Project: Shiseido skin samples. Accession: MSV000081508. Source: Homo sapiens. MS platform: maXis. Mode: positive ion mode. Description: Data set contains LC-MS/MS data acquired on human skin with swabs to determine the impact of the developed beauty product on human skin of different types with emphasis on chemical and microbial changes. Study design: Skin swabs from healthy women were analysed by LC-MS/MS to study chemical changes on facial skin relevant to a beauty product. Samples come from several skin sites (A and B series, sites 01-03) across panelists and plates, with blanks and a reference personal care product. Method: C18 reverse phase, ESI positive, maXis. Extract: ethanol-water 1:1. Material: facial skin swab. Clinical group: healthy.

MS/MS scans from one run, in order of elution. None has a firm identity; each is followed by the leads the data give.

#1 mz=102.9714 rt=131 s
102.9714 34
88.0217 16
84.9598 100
Reads as inorganic or metal-containing ion. A better scan would help confirm this.

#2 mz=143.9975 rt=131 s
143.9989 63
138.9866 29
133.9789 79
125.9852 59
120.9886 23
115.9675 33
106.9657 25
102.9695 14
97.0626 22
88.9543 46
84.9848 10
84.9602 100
Reads as inorganic or metal-containing ion.

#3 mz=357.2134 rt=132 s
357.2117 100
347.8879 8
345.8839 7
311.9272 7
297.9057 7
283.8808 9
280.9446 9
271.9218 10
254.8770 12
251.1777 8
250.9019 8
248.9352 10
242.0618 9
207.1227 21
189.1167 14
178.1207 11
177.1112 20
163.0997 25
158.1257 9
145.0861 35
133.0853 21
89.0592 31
Tentative composition C15H33O9+. A better scan would help confirm this.

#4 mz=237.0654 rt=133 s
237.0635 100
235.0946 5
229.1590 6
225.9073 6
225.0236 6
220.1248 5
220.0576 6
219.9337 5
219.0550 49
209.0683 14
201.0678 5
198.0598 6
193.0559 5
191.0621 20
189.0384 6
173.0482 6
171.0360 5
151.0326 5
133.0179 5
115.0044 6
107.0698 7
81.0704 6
Reads as metal adduct ion.

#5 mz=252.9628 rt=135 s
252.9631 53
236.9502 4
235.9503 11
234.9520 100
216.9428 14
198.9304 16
Reads as inorganic or metal-containing ion.

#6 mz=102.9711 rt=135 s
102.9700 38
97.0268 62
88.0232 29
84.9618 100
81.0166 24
Reads as inorganic or metal-containing ion. A better scan would help confirm this.

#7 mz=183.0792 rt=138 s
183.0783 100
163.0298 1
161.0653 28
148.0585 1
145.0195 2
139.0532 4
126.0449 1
Reads as inorganic or metal-containing ion. A better scan would help confirm this.

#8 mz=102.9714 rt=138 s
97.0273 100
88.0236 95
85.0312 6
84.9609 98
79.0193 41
Reads as inorganic or metal-containing ion. A better scan would help confirm this.

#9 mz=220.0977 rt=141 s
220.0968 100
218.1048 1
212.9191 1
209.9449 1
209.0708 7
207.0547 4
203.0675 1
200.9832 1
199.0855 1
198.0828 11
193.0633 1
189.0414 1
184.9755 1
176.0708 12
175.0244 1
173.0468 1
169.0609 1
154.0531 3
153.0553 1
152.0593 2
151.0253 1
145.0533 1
Tentative composition C12H14NO3+. A better scan would help confirm this.

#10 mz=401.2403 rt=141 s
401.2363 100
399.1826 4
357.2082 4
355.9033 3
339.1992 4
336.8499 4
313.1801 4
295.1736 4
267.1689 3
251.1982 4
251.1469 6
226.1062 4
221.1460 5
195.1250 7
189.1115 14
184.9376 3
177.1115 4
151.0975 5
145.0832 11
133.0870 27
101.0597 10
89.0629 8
Assigned ions: 195.1250 C8H19O5+, 189.1115 C9H17O4+, 133.0870 C6H13O3+, 101.0597 C5H9O2+. Tentative composition C17H37O10+.
Ranked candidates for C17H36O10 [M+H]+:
  21% OCCOCCOCCOCC(CO)(COCCO)COCCOCCO
  7% COCC(CO)(CO)COCC(CO)(COC)COCC(CO)(CO)CO
  5% COC(O)COCCOCCOCCOCCOCCOCCOCCO
  4% OCCOCCOCC(COCCO)(COCCO)COCCOCCO
  4% COCC(CO)(CO)COCC(CO)(CO)COCC(CO)(CO)COC
  59% none of these

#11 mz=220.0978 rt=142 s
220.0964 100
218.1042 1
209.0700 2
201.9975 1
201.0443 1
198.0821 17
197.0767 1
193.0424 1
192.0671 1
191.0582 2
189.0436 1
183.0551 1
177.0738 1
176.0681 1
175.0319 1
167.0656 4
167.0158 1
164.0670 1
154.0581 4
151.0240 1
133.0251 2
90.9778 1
Tentative composition C12H14NO3+. A better scan would help confirm this.

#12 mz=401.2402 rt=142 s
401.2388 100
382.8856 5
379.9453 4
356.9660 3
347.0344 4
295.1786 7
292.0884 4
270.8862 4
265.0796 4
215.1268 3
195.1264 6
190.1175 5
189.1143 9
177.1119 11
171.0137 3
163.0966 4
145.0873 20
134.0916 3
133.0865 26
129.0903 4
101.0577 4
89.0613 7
Fragments: 145.0873 C7H13O3+, 133.0865 C6H13O3+. Tentative composition C17H37O10+.
Ranked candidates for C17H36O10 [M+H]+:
  38% OCCOCCOCCOCC(CO)(COCCO)COCCOCCO
  10% OCCOCCOCC(COCCO)(COCCO)COCCOCCO
  5% COC(O)COCCOCCOCCOCCOCCOCCOCCO
  47% none of these

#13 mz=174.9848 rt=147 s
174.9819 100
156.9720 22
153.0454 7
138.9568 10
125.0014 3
Reads as inorganic or metal-containing ion. A better scan would help confirm this.

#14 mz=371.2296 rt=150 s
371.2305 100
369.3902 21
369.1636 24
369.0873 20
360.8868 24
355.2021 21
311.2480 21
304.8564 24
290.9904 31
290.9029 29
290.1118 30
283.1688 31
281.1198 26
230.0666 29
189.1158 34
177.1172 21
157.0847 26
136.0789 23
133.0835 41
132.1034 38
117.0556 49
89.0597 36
Tentative composition C16H35O9+. A better scan would help confirm this. Much of the strong signal is not assigned to this ion.

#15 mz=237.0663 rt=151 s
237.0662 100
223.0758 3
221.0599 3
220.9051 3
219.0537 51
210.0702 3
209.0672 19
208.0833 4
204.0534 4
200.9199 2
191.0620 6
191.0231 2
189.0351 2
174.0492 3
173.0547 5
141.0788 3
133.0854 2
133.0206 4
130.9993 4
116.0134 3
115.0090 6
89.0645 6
Neutral losses: H2O to 219.0537, CH2O2 to 191.0620. Tentative composition C14H9N2O2+. A better scan would help confirm this.
Ranked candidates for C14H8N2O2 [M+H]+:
  10% Quinolactacide, O=C1c2c([nH]c3ccccc3c2=O)-c2cccn21
  90% none of these

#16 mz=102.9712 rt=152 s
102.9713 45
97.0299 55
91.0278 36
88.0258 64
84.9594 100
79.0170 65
Reads as inorganic or metal-containing ion. A better scan would help confirm this.

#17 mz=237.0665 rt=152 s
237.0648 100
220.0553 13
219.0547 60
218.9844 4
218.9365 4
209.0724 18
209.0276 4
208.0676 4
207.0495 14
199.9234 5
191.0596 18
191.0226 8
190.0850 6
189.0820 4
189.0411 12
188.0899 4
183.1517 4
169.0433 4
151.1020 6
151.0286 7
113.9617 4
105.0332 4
Neutral losses: H2O to 219.0547, CO to 209.0724, CH2O2 to 191.0596. Fragments: 209.0724 C13H9N2O+, 191.0596 C13H7N2+, 105.0332 C7H5O+. Likely formula C14H8N2O2 ([M+H]+, ion C14H9N2O2+).
Ranked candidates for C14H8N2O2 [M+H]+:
  14% Quinolactacide, O=C1c2c([nH]c3ccccc3c2=O)-c2cccn21
  86% none of these

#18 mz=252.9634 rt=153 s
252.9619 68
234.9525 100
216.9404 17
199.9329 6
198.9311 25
Reads as inorganic or metal-containing ion.

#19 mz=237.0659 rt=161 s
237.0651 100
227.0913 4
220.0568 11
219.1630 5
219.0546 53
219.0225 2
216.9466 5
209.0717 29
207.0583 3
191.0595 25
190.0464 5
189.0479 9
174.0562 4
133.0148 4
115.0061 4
Neutral losses: H2O to 219.0546, CO to 209.0717, CH2O2 to 191.0595. The ion is C14H9N2O2+. A better scan would help confirm this.

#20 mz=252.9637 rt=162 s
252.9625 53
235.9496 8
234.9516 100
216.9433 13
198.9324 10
Reads as inorganic or metal-containing ion.

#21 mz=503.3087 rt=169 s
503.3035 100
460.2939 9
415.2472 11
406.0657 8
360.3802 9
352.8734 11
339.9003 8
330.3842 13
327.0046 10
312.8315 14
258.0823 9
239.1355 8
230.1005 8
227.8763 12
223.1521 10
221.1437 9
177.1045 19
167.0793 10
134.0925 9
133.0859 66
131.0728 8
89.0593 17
The ion is C22H47O12+. A better scan would help confirm this.

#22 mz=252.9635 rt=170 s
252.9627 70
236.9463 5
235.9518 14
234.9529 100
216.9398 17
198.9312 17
Reads as inorganic or metal-containing ion.
